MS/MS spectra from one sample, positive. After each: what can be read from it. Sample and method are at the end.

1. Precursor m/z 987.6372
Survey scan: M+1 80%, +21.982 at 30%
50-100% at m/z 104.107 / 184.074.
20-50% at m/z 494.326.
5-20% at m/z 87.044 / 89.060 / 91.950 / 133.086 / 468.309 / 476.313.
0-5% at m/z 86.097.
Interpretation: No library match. No confident formula. Low-mass fragments fit 104.107 C5H14NO+, 89.060 C4H9O2+, 87.044 C4H7O2+. Commonly read as 104.107 (choline), 89.060 (polyethylene glycol unit), though other structures fit. Elutes at 149 s. CE 27.5.

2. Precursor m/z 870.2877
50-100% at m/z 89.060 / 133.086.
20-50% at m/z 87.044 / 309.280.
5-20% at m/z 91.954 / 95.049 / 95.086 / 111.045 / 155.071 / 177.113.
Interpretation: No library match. No confident formula. Low-mass fragments fit 95.086 C7H11+, 89.060 C4H9O2+, 87.044 C4H7O2+. Commonly read as 89.060 (polyethylene glycol unit), though other structures fit. The spectrum may be mixed. Elutes at 153 s. CE 27.5.

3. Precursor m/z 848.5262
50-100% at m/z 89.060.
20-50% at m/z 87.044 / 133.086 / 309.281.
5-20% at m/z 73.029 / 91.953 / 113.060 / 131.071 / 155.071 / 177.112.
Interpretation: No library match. No confident formula. Low-mass fragments fit 89.060 C4H9O2+, 87.044 C4H7O2+, 73.029 C3H5O2+. Commonly read as 89.060 (polyethylene glycol unit), though other structures fit. Elutes at 153 s. CE 27.5.

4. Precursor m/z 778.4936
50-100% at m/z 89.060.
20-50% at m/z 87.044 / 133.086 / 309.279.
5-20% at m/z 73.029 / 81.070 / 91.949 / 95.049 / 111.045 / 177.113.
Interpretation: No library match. No confident formula. Low-mass fragments fit 89.060 C4H9O2+, 87.044 C4H7O2+, 81.070 C6H9+, 73.029 C3H5O2+. Commonly read as 89.060 (polyethylene glycol unit), though other structures fit. Elutes at 158 s. CE 27.5.

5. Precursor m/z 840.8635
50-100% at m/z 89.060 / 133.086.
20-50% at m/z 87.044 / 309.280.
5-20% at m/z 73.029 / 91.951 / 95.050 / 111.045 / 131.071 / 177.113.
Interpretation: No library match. No confident formula. Low-mass fragments fit 89.060 C4H9O2+, 87.044 C4H7O2+, 73.029 C3H5O2+. Commonly read as 89.060 (polyethylene glycol unit), though other structures fit. Elutes at 158 s. CE 27.5.

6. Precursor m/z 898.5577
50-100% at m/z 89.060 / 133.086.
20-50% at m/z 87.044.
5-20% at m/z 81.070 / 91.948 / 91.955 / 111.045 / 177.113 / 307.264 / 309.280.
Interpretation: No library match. No confident formula. Low-mass fragments fit 89.060 C4H9O2+, 87.044 C4H7O2+, 81.070 C6H9+. Commonly read as 89.060 (polyethylene glycol unit), though other structures fit. The spectrum may be mixed. Elutes at 162 s. CE 27.5.

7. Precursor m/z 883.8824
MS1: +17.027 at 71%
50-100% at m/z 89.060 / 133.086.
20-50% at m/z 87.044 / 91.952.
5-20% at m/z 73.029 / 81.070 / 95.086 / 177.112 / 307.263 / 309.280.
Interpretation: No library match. No confident formula. Low-mass fragments fit 95.086 C7H11+, 89.060 C4H9O2+, 87.044 C4H7O2+, 81.070 C6H9+, 73.029 C3H5O2+. Commonly read as 89.060 (polyethylene glycol unit), though other structures fit. Elutes at 166 s. CE 27.5.

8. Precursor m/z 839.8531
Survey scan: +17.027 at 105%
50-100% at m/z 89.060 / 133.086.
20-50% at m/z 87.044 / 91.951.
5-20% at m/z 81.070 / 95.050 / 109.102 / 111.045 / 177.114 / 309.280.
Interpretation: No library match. No confident formula. Low-mass fragments fit 109.102 C8H13+, 89.060 C4H9O2+, 87.044 C4H7O2+, 81.070 C6H9+. Commonly read as 89.060 (polyethylene glycol unit), though other structures fit. Elutes at 168 s. CE 27.5.

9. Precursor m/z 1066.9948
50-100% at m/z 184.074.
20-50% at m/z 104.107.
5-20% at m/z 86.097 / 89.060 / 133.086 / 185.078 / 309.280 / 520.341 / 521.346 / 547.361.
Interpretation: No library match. No confident formula. Low-mass fragments fit 104.107 C5H14NO+, 89.060 C4H9O2+, 86.097 C5H12N+. Commonly read as 104.107 (choline), 89.060 (polyethylene glycol unit), though other structures fit. The spectrum may be mixed. Elutes at 168 s. CE 27.5.

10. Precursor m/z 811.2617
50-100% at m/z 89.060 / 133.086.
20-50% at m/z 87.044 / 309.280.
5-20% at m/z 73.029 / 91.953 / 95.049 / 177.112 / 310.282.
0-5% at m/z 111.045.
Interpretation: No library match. No confident formula. Low-mass fragments fit 89.060 C4H9O2+, 87.044 C4H7O2+, 73.029 C3H5O2+. Commonly read as 89.060 (polyethylene glycol unit), though other structures fit. The spectrum may be mixed. Elutes at 174 s. CE 27.5.

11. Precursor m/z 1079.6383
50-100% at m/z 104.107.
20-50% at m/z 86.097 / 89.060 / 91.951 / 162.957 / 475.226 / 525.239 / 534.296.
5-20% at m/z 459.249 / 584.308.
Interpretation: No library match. No confident formula. Low-mass fragments fit 104.107 C5H14NO+, 89.060 C4H9O2+, 86.097 C5H12N+. Commonly read as 104.107 (choline), 89.060 (polyethylene glycol unit), though other structures fit. Elutes at 175 s. CE 27.5.

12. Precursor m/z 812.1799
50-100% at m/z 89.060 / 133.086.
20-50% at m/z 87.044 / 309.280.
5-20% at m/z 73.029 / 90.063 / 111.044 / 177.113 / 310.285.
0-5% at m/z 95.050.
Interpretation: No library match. No confident formula. Low-mass fragments fit 89.060 C4H9O2+, 87.044 C4H7O2+, 73.029 C3H5O2+. Commonly read as 89.060 (polyethylene glycol unit), though other structures fit. The spectrum may be mixed. Elutes at 175 s. CE 27.5.

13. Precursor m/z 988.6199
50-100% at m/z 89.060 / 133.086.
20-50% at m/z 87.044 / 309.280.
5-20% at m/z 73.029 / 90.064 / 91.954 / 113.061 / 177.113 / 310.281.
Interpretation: Tentative composition C44H94NO22+. (p = 0.52). Elutes at 175 s. CE 27.5.
Ranked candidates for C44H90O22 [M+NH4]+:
  OCCOCCOCCOCCOCCOCCOCCOCCOCCOCCOCCCCOCCOCCOCCOCCOCCOCCOCCOCCOCCOCCO (0.08)
  CCOCCOCCOCCOCCOCCOCCOCCOCCOCCOCCOCCOCCOCCOCCOCCOCCOCCOCCOCCOCCOCCO (in silico) (0.08)
  not listed (0.84)
Assigned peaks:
  73.029 = C3H5O2+
  87.044 = C4H7O2+
  89.060 = C4H9O2+
  113.061 = C6H9O2+
  133.086 = C6H13O3+
  177.113 = C8H17O4+
  309.280 = C20H37O2+

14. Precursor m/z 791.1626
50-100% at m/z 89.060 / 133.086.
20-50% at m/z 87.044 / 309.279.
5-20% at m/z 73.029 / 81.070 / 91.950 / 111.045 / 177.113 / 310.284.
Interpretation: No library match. No confident formula. Low-mass fragments fit 89.060 C4H9O2+, 87.044 C4H7O2+, 81.070 C6H9+, 73.029 C3H5O2+. Commonly read as 89.060 (polyethylene glycol unit), though other structures fit. The spectrum may be mixed. Elutes at 175 s. CE 27.5.

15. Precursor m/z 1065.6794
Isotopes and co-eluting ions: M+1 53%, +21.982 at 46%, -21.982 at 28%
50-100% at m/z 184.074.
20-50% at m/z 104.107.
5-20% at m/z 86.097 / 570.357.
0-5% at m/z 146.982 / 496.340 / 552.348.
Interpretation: Tentatively the lipid LPC 18:1 (C26H52NO7P, [2M+Na]+). This ion alone may not settle the call. (p = 0.54). Elutes at 177 s. CE 27.5.
Assigned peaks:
  86.097 = C5H12N+
  104.107 = C5H14NO+

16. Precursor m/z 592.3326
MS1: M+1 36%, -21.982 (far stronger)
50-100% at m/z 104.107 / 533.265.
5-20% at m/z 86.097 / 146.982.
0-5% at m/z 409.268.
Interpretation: Tentatively the lipid LPC 22:5 (C30H52NO7P, [M+Na]+). (p = 0.57). Elutes at 181 s. CE 27.5.
Assigned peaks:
  86.097 = C5H12N+
  104.107 = C5H14NO+
  146.982 = C2H5NaO4P+
  533.265 = C27H43NaO7P+ loss of C3H9N

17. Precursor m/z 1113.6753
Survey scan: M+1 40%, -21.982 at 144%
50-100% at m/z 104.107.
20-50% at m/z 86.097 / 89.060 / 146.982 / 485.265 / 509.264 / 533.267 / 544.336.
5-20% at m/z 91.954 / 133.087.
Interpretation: Tentative composition C56H104N2NaO14P2+. This scan alone may not settle the call. (p = 0.81). Elutes at 181 s. CE 27.5.
Assigned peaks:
  86.097 = C5H12N+
  104.107 = C5H14NO+
  146.982 = C2H5NaO4P+

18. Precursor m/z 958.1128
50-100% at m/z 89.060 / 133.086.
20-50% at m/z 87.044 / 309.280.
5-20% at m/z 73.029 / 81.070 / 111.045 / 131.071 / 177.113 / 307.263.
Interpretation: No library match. No confident formula. Low-mass fragments fit 89.060 C4H9O2+, 87.044 C4H7O2+, 81.070 C6H9+, 73.029 C3H5O2+. Commonly read as 89.060 (polyethylene glycol unit), though other structures fit. The spectrum may be mixed. Elutes at 181 s. CE 27.5.

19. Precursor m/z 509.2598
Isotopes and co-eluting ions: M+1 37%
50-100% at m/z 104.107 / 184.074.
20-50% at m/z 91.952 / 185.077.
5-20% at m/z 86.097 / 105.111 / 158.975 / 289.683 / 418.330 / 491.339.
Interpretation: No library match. No confident formula. Low-mass fragments fit 104.107 C5H14NO+, 86.097 C5H12N+. Commonly read as 104.107 (choline), though other structures fit. Elutes at 182 s. CE 27.5.

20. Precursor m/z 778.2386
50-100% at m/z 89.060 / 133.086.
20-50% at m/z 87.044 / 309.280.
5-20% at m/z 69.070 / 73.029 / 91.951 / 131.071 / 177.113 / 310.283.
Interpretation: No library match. No confident formula. Low-mass fragments fit 89.060 C4H9O2+, 87.044 C4H7O2+, 73.029 C3H5O2+, 69.070 C5H9+. Commonly read as 89.060 (polyethylene glycol unit), though other structures fit. The spectrum may be mixed. Elutes at 182 s. CE 27.5.

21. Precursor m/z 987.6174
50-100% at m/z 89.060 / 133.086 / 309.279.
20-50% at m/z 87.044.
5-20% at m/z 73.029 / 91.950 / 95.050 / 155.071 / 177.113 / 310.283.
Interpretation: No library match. No confident formula. Low-mass fragments fit 155.071 C8H11O3+, 89.060 C4H9O2+, 87.044 C4H7O2+, 73.029 C3H5O2+. Commonly read as 89.060 (polyethylene glycol unit), though other structures fit. Elutes at 184 s. CE 27.5.

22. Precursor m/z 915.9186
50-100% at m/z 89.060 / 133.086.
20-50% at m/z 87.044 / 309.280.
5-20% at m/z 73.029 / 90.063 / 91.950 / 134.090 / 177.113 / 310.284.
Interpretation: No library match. No confident formula. Low-mass fragments fit 89.060 C4H9O2+, 87.044 C4H7O2+, 73.029 C3H5O2+. Commonly read as 89.060 (polyethylene glycol unit), though other structures fit. Elutes at 187 s. CE 27.5.

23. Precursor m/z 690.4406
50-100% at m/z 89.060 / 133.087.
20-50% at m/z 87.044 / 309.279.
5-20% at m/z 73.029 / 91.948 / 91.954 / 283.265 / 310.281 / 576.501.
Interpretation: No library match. Formula candidates: C35H64NO12+, score 0.29. Low-mass fragments fit 89.060 C4H9O2+, 87.044 C4H7O2+, 73.029 C3H5O2+. Commonly read as 89.060 (polyethylene glycol unit), though other structures fit. Elutes at 187 s. CE 27.5.

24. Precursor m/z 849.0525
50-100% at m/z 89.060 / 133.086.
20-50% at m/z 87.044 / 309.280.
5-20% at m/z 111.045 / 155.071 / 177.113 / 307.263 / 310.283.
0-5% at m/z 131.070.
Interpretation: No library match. No confident formula. Low-mass fragments fit 89.060 C4H9O2+, 87.044 C4H7O2+. Commonly read as 89.060 (polyethylene glycol unit), though other structures fit. Elutes at 187 s. CE 27.5.

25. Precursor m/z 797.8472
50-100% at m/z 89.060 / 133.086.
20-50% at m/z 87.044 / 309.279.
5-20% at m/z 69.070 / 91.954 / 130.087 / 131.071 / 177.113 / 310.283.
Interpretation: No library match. No confident formula. Low-mass fragments fit 89.060 C4H9O2+, 87.044 C4H7O2+, 69.070 C5H9+. Commonly read as 89.060 (polyethylene glycol unit), though other structures fit. Elutes at 190 s. CE 27.5.

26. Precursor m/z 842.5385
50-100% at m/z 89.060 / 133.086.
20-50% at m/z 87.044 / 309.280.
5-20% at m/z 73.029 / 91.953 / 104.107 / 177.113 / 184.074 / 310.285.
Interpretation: Tentative composition C37H80NO19+. (p = 0.54) The spectrum may be mixed. Elutes at 190 s. CE 27.5.
Assigned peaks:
  73.029 = C3H5O2+
  87.044 = C4H7O2+
  89.060 = C4H9O2+
  133.086 = C6H13O3+
  177.113 = C8H17O4+
  309.280 = C20H37O2+

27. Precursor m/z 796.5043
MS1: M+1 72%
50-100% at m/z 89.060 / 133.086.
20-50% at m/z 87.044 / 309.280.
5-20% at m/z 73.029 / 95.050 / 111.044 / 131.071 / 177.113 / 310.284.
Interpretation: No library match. No confident formula. Low-mass fragments fit 89.060 C4H9O2+, 87.044 C4H7O2+, 73.029 C3H5O2+. Commonly read as 89.060 (polyethylene glycol unit), though other structures fit. Elutes at 194 s. CE 27.5.

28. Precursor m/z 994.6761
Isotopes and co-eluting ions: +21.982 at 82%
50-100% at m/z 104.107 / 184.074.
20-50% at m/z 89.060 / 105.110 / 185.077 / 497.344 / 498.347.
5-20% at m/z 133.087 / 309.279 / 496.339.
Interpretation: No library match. No confident formula. Low-mass fragments fit 104.107 C5H14NO+, 89.060 C4H9O2+. Commonly read as 104.107 (choline), 89.060 (polyethylene glycol unit), though other structures fit. Elutes at 195 s. CE 27.5.

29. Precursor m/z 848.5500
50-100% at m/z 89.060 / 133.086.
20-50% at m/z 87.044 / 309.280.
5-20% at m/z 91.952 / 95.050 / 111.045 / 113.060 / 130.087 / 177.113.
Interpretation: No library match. No confident formula. Low-mass fragments fit 89.060 C4H9O2+, 87.044 C4H7O2+. Commonly read as 89.060 (polyethylene glycol unit), though other structures fit. Elutes at 195 s. CE 27.5.

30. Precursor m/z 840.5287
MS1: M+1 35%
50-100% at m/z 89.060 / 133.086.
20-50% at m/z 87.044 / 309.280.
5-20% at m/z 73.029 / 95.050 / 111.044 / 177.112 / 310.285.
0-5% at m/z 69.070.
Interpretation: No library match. No confident formula. Low-mass fragments fit 89.060 C4H9O2+, 87.044 C4H7O2+, 73.029 C3H5O2+. Commonly read as 89.060 (polyethylene glycol unit), though other structures fit. Elutes at 197 s. CE 27.5.

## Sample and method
Acquired on: Thermo Q Exactive Orbitrap
Run type: pooled QC
Sample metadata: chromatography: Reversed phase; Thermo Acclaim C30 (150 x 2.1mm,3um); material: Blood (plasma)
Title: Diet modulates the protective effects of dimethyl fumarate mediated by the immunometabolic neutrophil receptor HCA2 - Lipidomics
